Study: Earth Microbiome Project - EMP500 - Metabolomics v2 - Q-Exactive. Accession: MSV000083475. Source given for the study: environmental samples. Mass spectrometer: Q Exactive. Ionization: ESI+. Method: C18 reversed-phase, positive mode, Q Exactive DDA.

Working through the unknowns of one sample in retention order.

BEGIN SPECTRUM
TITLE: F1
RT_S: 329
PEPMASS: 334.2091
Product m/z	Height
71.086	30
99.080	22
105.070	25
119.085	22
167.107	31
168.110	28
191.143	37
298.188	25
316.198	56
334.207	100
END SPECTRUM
The ion is C20H29O4+. What was isolated is the M+1 isotope of that ion.

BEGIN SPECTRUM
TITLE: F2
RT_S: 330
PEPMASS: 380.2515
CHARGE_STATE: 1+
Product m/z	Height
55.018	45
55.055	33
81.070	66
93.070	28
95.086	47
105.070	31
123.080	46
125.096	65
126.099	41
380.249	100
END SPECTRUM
The ion is C22H35O5+. What was isolated is the M+1 isotope of that ion.

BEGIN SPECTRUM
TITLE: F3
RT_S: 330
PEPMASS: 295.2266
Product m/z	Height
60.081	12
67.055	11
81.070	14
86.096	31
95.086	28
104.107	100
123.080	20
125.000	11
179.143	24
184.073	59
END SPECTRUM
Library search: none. Formula: undetermined. By mass alone: 123.080 C8H11O+, 104.107 C5H14NO+, 95.086 C7H11+, 86.096 C5H12N+, 81.070 C6H9+, 67.055 C5H7+, 60.081 C3H10N+.

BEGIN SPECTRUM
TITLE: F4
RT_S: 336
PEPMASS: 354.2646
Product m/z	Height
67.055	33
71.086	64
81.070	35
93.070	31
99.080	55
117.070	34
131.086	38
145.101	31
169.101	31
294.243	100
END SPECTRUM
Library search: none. Formula candidates: C20H36NO4+ (95% of fragment height). Assuming C20H36NO4+: assigned ions: 294.243 C18H32NO2+, 169.101 C13H13+, 117.070 C9H9+, 99.080 C6H11O+, 93.070 C7H9+, 81.070 C6H9+, 71.086 C5H11+, 67.055 C5H7+. Losses from the precursor: C2H4O2 to 294.243.

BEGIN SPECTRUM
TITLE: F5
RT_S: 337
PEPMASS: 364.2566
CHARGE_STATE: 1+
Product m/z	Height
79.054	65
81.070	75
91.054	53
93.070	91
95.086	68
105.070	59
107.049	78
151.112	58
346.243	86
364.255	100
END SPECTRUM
The ion is C22H35O4+. What was isolated is the M+1 isotope of that ion.

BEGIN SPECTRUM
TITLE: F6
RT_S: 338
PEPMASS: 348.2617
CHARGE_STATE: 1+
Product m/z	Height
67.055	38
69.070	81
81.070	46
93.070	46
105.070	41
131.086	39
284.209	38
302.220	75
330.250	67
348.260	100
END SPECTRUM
The ion is C22H35O3+. What was isolated is the M+1 isotope of that ion.

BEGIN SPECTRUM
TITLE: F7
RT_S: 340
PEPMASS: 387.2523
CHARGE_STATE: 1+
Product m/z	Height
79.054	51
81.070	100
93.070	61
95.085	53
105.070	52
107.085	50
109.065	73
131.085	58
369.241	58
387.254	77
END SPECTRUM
Tentative composition C24H35O4+.
Peak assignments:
79.054 C6H7+
81.070 C6H9+
93.070 C7H9+
95.085 C7H11+
105.070 C8H9+
107.085 C8H11+
109.065 C7H9O+
387.254 C24H35O4+ (precursor)

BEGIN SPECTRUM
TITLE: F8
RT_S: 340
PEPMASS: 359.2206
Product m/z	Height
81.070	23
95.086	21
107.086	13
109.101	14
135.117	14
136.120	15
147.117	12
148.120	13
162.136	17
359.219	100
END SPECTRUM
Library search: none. Formula: undetermined. By mass alone: 147.117 C11H15+, 135.117 C10H15+, 109.101 C8H13+, 107.086 C8H11+, 95.086 C7H11+, 81.070 C6H9+.
